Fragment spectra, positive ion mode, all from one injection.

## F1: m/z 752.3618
main peaks, above 10% of base peak: 86.0961 [C5H12N+] 120.0804 [C8H10N+] 159.0914 [C10H11N2+] 159.1126 [C7H15N2O2+] 171.0761 [C7H11N2O3+] 175.0864 [C10H11N2O+] 187.1077 [C8H15N2O3+] 191.1177 [C11H15N2O+] 197.0916 [C9H13N2O3+] 235.1077 [C12H15N2O3+] 287.1394 [C16H19N2O3+] 302.1352 304.1660 [C16H22N3O3+] 306.1607 [C19H20N3O+] 334.1549 [C20H20N3O2+] 337.2269 [C22H29N2O+] 421.2077 449.1979 [C16H29N6O9+] 607.2884 635.2836 | other peaks, below 10%: 84.0805 [C5H10N+] 130.0650 [C9H8N+] 263.1027 [C13H15N2O4+] 404.1782 [C15H26N5O8+] 431.1903 443.1924 483.2925 617.2756
Result: Ion formula probably C37H50N7O10+. Retention time: 5.7 min.

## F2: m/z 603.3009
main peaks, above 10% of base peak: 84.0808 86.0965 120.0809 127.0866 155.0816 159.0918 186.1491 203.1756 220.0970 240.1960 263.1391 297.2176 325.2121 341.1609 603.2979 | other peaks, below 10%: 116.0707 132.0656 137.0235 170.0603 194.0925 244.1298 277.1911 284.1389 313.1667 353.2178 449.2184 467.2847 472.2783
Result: Small ions: 159.0918 C10H11N2+, 155.0816 C7H11N2O2+, 132.0656 C5H10NO3+, 127.0866 C6H11N2O+, 120.0809 C8H10N+, 116.0707 C5H10NO2+, 86.0965 C5H12N+, 84.0808 C5H10N+. Formula: undetermined. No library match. Retention time: 5.7 min.

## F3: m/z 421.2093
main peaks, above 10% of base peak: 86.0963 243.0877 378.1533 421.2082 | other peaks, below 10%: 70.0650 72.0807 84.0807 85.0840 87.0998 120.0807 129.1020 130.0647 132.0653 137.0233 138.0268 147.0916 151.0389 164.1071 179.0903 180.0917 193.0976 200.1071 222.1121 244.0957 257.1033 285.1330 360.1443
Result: Small ions: 86.0963 C5H12N+, 84.0807 C5H10N+, 70.0650 C4H8N+. Formula: undetermined. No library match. Retention time: 5.7 min.

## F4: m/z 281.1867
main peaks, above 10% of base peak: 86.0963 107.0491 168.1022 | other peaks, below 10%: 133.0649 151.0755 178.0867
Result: Tentative formulas, best first: C15H25N2O3+ 0.86. Top candidate: [M+H]+ of C15H24N2O3. Assuming C15H25N2O3+: fragment formulas: 178.0867 C10H12NO2+, 168.1022 C9H14NO2+, 133.0649 C9H9O+, 107.0491 C7H7O+, 86.0963 C5H12N+. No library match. Retention time: 5.8 min.

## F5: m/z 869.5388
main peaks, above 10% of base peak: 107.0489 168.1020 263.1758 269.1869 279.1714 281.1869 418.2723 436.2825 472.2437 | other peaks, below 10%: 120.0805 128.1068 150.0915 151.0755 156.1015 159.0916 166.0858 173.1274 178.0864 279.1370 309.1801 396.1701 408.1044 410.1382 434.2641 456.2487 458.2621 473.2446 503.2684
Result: Small ions: 128.1068 C7H14NO+, 107.0489 C7H7O+. Formula: undetermined. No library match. Retention time: 5.8 min.

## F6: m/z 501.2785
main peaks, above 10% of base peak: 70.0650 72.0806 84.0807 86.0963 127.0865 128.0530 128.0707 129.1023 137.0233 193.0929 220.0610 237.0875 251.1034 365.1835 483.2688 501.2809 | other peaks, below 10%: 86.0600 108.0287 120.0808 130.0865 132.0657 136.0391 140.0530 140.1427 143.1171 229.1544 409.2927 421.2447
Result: Neutral losses: H2O to 483.2688. Tentative formulas, best first: C28H41N2O4S+ 0.79. Top candidate: [M+H]+ of C28H40N2O4S. Assuming C28H41N2O4S+: main product ions: 483.2688 C28H39N2O3S+, 251.1034 C12H15N2O4+, 237.0875 C11H13N2O4+, 229.1544 C11H21N2O3+, 220.0610 C11H10NO4+, 143.1171 C7H15N2O+, 140.1427 C9H18N+, 140.0530 C7H10NS+, 137.0233 C7H5O3+, 136.0391 C7H6NO2+, 132.0657 C5H10NO3+, 130.0865 C6H12NO2+, 129.1023 C6H13N2O+, 128.0707 C6H10NO2+, 128.0530 C6H10NS+, 127.0865 C6H11N2O+, 120.0808 C8H10N+, 108.0287 C2H6NO4+, 86.0963 C5H12N+, 86.0600 C4H8NO+, 84.0807 C5H10N+, 72.0806 C4H10N+, 70.0650 C4H8N+. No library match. Retention time: 5.8 min.

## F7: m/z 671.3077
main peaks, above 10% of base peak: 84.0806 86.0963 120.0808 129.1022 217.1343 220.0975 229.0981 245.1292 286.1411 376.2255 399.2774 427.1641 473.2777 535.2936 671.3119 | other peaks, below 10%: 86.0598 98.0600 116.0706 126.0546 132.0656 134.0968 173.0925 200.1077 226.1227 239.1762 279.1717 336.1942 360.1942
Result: Small ions: 173.0925 C7H13N2O3+, 134.0968 C9H12N+, 129.1022 C6H13N2O+, 120.0808 C8H10N+, 116.0706 C5H10NO2+, 98.0600 C5H8NO+, 86.0963 C5H12N+, 86.0598 C4H8NO+, 84.0806 C5H10N+. Formula: undetermined. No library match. Retention time: 5.8 min.

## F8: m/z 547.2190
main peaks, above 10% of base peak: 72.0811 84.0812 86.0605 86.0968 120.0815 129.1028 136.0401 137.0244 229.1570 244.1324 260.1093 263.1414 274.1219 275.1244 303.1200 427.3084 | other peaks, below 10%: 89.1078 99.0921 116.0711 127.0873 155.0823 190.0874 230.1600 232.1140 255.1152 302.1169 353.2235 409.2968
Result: Small ions: 129.1028 C6H13N2O+, 127.0873 C6H11N2O+, 116.0711 C5H10NO2+, 99.0921 C5H11N2+, 89.1078 C4H13N2+, 86.0968 C5H12N+, 86.0605 C4H8NO+, 84.0812 C5H10N+, 72.0811 C4H10N+. Formula: undetermined. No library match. Retention time: 5.8 min.

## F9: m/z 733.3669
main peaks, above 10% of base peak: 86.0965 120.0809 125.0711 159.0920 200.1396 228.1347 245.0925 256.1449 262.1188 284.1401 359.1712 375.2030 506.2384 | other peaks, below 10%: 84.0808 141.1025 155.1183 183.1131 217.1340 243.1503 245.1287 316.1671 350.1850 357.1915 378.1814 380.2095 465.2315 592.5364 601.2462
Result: Small ions: 159.0920 C10H11N2+, 125.0711 C6H9N2O+, 120.0809 C8H10N+, 86.0965 C5H12N+, 84.0808 C5H10N+. Formula: undetermined. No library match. Retention time: 5.9 min.

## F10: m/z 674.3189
main peaks, above 10% of base peak: 84.0804 [C5H10N+] 86.0959 [C5H12N+] 120.0803 [C8H10N+] 129.1018 [C6H13N2O+] 151.0497 [C7H7N2O2+] 234.1234 [C12H16N3O2+] 244.1078 [C13H14N3O2+] 261.1340 342.1444 [C18H20N3O4+] 359.1708 397.1508 [C20H21N4O5+] 401.2188 415.1611 [C20H23N4O6+] 430.2094 [C21H28N5O5+] 674.3170 [precursor] | other peaks, below 10%: 132.0650 [C5H10NO3+] 189.0904 [C12H13O2+] 212.1030 [C9H14N3O3+] 256.1439 [C15H18N3O+] 265.1180 [C13H17N2O4+] 284.1395 [C16H18N3O2+] 316.1657 [C17H22N3O3+] 341.1608 413.1823 [C21H25N4O5+] 485.2276 [C26H33N2O7+] 486.2342 [C24H32N5O6+] 543.2922 602.2603 [C32H36N5O7+ (C4H8O lost)]
Result: Ion formula probably C36H44N5O8+. Retention time: 5.9 min.

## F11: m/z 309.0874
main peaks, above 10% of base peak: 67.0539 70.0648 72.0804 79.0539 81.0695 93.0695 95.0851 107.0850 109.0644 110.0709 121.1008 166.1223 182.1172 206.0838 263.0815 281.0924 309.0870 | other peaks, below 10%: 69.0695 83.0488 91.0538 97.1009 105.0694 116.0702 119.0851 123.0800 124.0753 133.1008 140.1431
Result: Ion formula probably C17H13N2O4+. Retention time: 5.9 min.

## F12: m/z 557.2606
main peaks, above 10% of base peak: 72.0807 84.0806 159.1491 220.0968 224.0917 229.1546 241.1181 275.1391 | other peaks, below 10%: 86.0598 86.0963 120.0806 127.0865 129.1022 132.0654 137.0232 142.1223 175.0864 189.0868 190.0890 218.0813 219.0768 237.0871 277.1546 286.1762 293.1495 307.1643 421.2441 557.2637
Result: Small ions: 159.1491 C8H19N2O+, 86.0963 C5H12N+, 84.0806 C5H10N+, 72.0807 C4H10N+. Tentative formulas, best first: C28H37N4O8+ 0.11. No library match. Retention time: 5.9 min.

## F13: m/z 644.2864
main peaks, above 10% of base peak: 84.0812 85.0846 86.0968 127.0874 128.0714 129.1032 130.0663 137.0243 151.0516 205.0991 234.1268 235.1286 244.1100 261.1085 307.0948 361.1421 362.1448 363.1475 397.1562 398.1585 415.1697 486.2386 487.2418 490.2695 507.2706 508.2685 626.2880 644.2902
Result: Small ions: 86.0968 C5H12N+, 84.0812 C5H10N+. Formula: undetermined. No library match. Retention time: 6.0 min.

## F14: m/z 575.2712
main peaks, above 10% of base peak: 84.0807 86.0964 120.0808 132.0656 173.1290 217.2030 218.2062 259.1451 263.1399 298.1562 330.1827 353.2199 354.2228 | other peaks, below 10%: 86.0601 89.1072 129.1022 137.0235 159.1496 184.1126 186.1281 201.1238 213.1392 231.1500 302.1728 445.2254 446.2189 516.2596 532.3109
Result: Small ions: 173.1290 C8H17N2O2+, 159.1496 C8H19N2O+, 132.0656 C5H10NO3+, 129.1022 C6H13N2O+, 120.0808 C8H10N+, 89.1072 C4H13N2+, 86.0964 C5H12N+, 86.0601 C4H8NO+, 84.0807 C5H10N+. Formula: undetermined. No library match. Retention time: 6.0 min.

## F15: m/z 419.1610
main peaks, above 10% of base peak: 84.0807 [C5H10N+] 137.0234 [C7H5O3+] 232.1129 [C17H14N+] 260.1078 [C18H14NO+] 283.1302 | other peaks, below 10%: 68.0494 70.0650 [C4H8N+] 72.0806 86.0599 [C4H8NO+] 86.0963 129.1023 130.0863 132.0655 [C5H10NO3+] 147.1130 149.0257 163.0867 212.1441 214.1596 217.0894 220.0974 [C12H14NO3+] 260.0807 262.1244 270.1501 306.1137
Result: Ion formula probably C24H23N2O5+. Retention time: 6.0 min.

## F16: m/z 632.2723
main peaks, above 10% of base peak: 84.0805 [C5H10N+] 86.0961 [C5H12N+] 129.1019 [C6H13N2O+] 137.0595 [C8H9O2+] 267.0766 [C15H11N2O3+] 285.0873 [C15H13N2O4+] 319.1083 [C19H15N2O3+] 336.1347 [C19H18N3O3+] 348.1344 [C20H18N3O3+] 350.1498 [C20H20N3O3+] 397.1510 [C20H21N4O5+] 464.2291 496.2549 [C26H34N5O5+] 600.2449 [C32H34N5O7+ (CH4O lost)] | other peaks, below 10%: 86.0598 [C4H8NO+] 137.0231 [C7H5O3+] 151.0500 [C7H7N2O2+] 159.0916 [C10H11N2+] 234.1230 [C12H16N3O2+] 244.1082 [C13H14N3O2+] 260.1245 [C10H18N3O5+] 265.0604 [C15H9N2O3+] 351.1341 [C20H19N2O4+] 377.2271 415.1623 [C20H23N4O6+] 419.2084 [C24H27N4O3+] 485.1819 [C27H25N4O5+] 632.2721 [precursor]
Result: Ion formula probably C33H38N5O8+. Retention time: 6.0 min.

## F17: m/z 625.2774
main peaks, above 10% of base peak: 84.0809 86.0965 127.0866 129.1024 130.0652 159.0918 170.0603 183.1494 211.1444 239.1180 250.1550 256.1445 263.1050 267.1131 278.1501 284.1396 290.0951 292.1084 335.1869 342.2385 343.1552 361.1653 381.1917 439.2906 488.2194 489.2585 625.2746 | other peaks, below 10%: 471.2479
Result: Small ions: 159.0918 C10H11N2+, 130.0652 C9H8N+, 129.1024 C6H13N2O+, 127.0866 C6H11N2O+, 86.0965 C5H12N+, 84.0809 C5H10N+. Formula: undetermined. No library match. Retention time: 6.0 min.

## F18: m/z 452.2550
main peaks, above 10% of base peak: 70.0650 [C4H8N+] 86.0963 [C5H12N+] 128.0704 [C6H10NO2+] 154.0735 [C7H10N2O2+•] 154.0864 [C8H12NO2+] 184.1120 [C13H14N+] 223.1442 [C12H19N2O2+] 224.1071 [C15H14NO+] 269.1498 [C13H21N2O4+] 306.1491 [C20H20NO2+] 339.1702 [C20H23N2O3+] 452.2541 [precursor] | other peaks, below 10%: 72.0807 [C4H10N+] 84.0806 [C5H10N+] 116.0704 120.0803 126.0551 137.0233 [C7H5O3+] 138.0553 145.0974 [C6H13N2O2+] 155.0814 [C7H11N2O2+] 163.1474 166.1228 167.1545 195.1504 200.1065 [C13H14NO+] 211.1441 [C11H19N2O2+] 336.1487
Result: C26H34N3O4+; most likely C26H33N3O4 as [M+H]+. No structure assigned. Retention time: 6.0 min.

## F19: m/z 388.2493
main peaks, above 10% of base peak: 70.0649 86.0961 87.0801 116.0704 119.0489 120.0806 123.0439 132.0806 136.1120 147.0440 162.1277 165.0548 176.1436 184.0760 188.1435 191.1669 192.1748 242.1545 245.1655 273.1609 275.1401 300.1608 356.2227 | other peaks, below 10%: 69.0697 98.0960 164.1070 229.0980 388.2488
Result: Neutral losses: CH4O to 356.2227. Small ions: 164.1070 C10H14NO+, 162.1277 C11H16N+, 136.1120 C9H14N+, 132.0806 C9H10N+, 123.0439 C7H7O2+, 120.0806 C8H10N+, 116.0704 C5H10NO2+, 98.0960 C6H12N+, 86.0961 C5H12N+, 70.0649 C4H8N+, 69.0697 C5H9+. Formula: undetermined. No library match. Retention time: 6.0 min.

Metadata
Species: Burkholderia
Mass spectrometer: Orbitrap ID-X
Sample metadata: medium: 2S4G; method: Orbitrap ID-X LC-MS/MS; extract: butanol
Title: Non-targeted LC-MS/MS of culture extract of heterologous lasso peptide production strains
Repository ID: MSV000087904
